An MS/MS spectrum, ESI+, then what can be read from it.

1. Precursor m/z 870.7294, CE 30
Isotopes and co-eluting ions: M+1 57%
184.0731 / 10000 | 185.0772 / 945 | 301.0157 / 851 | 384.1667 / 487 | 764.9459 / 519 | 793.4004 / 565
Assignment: Ion formula probably C51H101NO7P+. This scan alone may not settle the call. Estimated probability 0.87. Retention 714 s.
Peak assignments: 184.0731 C5H15NO4P+

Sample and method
Sample origin: Caenorhabditis elegans
Mass spectrometer: Thermo Orbitrap ID-X Tribrid
Genotype: wild type
Medium: NGM plates with OP50, 51 mM NaCl
Method: positive mode lipidomics, C18
Time: day 1 adult
Material: whole worms (day 1 adults)
Sample metadata: sample source: C.Elegans tissue
Title: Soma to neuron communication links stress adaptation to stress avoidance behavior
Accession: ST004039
